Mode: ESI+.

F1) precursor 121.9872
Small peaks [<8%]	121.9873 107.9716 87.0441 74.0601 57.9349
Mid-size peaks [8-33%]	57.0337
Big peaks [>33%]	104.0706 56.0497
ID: Reads as inorganic or metal-containing ion. A better scan would help confirm this. Estimated probability 0.75. Observed at 22.7 min.

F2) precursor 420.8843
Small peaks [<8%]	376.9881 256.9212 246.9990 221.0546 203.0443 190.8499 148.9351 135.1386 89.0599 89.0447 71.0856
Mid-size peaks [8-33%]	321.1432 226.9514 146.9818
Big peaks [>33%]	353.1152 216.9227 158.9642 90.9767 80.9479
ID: Reads as inorganic or metal-containing ion. Estimated probability 0.80. Observed at 22.9 min.

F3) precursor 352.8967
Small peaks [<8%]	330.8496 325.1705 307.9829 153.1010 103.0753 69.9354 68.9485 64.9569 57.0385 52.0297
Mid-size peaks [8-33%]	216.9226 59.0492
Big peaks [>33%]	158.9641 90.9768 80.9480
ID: Reads as inorganic or metal-containing ion. Estimated probability 0.80. Observed at 22.8 min.

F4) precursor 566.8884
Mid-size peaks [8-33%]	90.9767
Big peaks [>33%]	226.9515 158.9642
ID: Reads as inorganic or metal-containing ion. Estimated probability 0.80. Observed at 22.8 min.

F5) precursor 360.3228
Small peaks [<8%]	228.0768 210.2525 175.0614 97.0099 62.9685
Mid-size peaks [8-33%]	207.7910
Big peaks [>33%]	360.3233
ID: Ion formula C22H43NNaO+; adduct and structure open. This ion alone may not settle the call. Observed at 22.7 min.

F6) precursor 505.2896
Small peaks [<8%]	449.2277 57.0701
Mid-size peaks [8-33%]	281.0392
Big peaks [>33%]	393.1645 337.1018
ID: Best ion formula, uncertain: C29H46O3PS+. Estimated probability 0.73. Observed at 22.8 min.
Annotated peaks: 57.0701: C4H9+; 281.0392: C13H14O3PS+; 337.1018: C17H22O3PS+ (loss of C12H24); 393.1645: C21H30O3PS+ (loss of C8H16)
Structure candidates for C29H45O3PS [M+H]+, most likely first: CSP(=O)(Oc1ccc(C(C)(C)C)cc1C(C)(C)C)Oc1ccc(C(C)(C)C)cc1C(C)(C)C (in silico), p=16%; not listed, p=84%

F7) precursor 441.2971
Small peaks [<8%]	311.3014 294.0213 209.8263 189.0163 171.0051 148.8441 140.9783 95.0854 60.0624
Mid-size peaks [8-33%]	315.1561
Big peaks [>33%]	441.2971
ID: [M+Na]+ of C26H42O4; a weak lead is Diisononyl phthalate, CC(C)CCCCCCOC(=O)c1ccccc1C(=O)OCCCCCCC(C)C or something close to it. Likely class: Benzene and substituted derivatives. Estimated probability 0.61. Observed at 22.9 min.
Annotated peaks: 95.0854: C7H11+; 189.0163: C8H6NaO4+; 315.1561: C17H24NaO4+ (loss of C9H18); 441.2971: precursor
Structure candidates for C26H42O4 [M+Na]+, most likely first: Diisononyl phthalate, CC(C)CCCCCCOC(=O)c1ccccc1C(=O)OCCCCCCC(C)C, p=61%; Bis(3,5,5-trimethylhexyl) phthalate, CC(CCOC(=O)c1ccccc1C(=O)OCCC(C)CC(C)(C)C)CC(C)(C)C, p=9%; Dinonyl phthalate, CCCCCCCCCOC(=O)c1ccccc1C(=O)OCCCCCCCCC, p=5%; Di(2,6-dimethyl-4-heptyl) phthalate, CC(C)CC(CC(C)C)OC(=O)c1ccccc1C(=O)OC(CC(C)C)CC(C)C, p=4%; not listed, p=21%

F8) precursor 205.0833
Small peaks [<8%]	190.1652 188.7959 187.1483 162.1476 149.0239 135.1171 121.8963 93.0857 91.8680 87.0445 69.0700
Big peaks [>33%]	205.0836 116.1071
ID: By mass alone: 87.0445 C4H7O2+. No confident formula. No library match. Observed at 22.6 min.

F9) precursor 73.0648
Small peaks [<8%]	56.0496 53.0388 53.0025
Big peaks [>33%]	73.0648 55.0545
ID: Ion C4H9O+, likely [M+H]+ of C4H8O; structure open. Estimated probability 0.97. Observed at 22.9 min.
Annotated peaks: 55.0545: C4H7+ (loss of H2O); 73.0648: precursor
Structure candidates for C4H8O [M+H]+, most likely first: Butanone, CCC(C)=O, p=31%; 2-methylpropanal, CC(C)C=O, p=13%; Tetrahydrofuran, C1CCOC1, p=7%; 3-Buten-1-ol, C=CCCO, p=6%; Cyclobutanol, OC1CCC1, p=3%; not listed, p=40%

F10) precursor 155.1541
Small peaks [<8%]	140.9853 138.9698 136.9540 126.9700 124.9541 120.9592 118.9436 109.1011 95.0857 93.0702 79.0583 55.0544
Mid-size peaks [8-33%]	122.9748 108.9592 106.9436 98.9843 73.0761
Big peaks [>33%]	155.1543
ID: By mass alone: 109.1011 C8H13+, 95.0857 C7H11+, 73.0761 C3H9N2+. No confident formula. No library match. Observed at 22.7 min.

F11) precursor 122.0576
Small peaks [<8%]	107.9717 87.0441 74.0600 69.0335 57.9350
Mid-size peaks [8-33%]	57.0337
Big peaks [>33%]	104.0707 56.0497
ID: Best ion formula, uncertain: C7H8NO+. Observed at 22.6 min.

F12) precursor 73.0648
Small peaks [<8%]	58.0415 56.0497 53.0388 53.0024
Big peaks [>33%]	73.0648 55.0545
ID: Ion C4H9O+, likely [M+H]+ of C4H8O; structure open. Estimated probability 0.97. Observed at 22.7 min.
Annotated peaks: 55.0545: C4H7+ (loss of H2O); 73.0648: precursor
Structure candidates for C4H8O [M+H]+, most likely first: Butanone, CCC(C)=O, p=31%; 2-methylpropanal, CC(C)C=O, p=13%; Tetrahydrofuran, C1CCOC1, p=7%; 3-Buten-1-ol, C=CCCO, p=6%; Cyclobutanol, OC1CCC1, p=3%; not listed, p=40%

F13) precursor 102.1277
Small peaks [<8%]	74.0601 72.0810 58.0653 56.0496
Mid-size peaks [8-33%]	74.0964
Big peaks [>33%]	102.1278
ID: [M+H]+ of C6H15N, probably Triethylamine, CCN(CC)CC. Likely class: Organonitrogen compounds. Estimated probability 0.77. Observed at 22.8 min.
Annotated peaks: 58.0653: C3H8N+ (loss of C3H8); 72.0810: C4H10N+ (loss of C2H6); 74.0964: C4H12N+ (loss of C2H4); 102.1278: precursor
Structure candidates for C6H15N [M+H]+, most likely first: Triethylamine, CCN(CC)CC, p=77%; not listed, p=23%

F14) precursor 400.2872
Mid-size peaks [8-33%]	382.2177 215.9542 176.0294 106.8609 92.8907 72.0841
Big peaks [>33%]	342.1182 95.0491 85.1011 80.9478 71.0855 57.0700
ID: By mass alone: 85.1011 C6H13+, 71.0855 C5H11+, 57.0700 C4H9+. No confident formula. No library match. Observed at 22.7 min.

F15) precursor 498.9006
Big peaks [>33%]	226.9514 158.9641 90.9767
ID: Likely salt cluster ion: C7H3O10F6Na6+. Estimated probability 0.96. Observed at 22.7 min.

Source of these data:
Instrument: Q Exactive HF
Study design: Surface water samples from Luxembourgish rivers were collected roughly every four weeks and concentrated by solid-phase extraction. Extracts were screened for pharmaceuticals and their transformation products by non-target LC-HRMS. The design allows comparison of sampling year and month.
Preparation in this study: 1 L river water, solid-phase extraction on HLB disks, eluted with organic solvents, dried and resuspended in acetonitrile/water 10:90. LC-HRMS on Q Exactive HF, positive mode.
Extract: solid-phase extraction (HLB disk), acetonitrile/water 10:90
Method: LC-HRMS Q Exactive HF, positive mode
Setting: river, Luxembourg monitoring
Material: river surface water
Title: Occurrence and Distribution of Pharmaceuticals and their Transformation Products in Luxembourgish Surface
